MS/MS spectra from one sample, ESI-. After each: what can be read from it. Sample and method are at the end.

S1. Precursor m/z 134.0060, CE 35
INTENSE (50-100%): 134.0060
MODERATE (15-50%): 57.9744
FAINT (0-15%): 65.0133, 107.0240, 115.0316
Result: Ion formula probably C7H4NS-. Eluted at 137 s.
Chance of each structure for C7H5NS [M-H]-: 0.18 Phenyl isothiocyanate, S=C=Nc1ccccc1; 0.82 something else

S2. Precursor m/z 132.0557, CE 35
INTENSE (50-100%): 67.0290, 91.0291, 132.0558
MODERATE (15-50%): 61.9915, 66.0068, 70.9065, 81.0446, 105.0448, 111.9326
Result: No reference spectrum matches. Formula candidates: C7H6N3- 0.73. If right, neutral C7H7N3, [M-H]-. Precursor loses HCN to 105.0448. Eluted at 147 s.

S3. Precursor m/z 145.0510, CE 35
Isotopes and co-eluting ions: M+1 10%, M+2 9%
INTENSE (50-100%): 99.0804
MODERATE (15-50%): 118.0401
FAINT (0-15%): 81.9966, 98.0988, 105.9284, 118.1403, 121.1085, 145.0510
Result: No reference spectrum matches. Formula: undetermined. Precursor loses HCN to 118.0401. Eluted at 139 s.

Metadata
Instrument: Thermo Scientific Q Exactive
Run type: pooled QC
Sample metadata: material: Suspended Marine Particulate Matter; ms instrument: QE HF Orbitrap; dilution factor: 1; lc column type: HILIC; has internal standards: FALSE
Project: Glycine betaine uptake and metabolism in marine microbial communities
Accession: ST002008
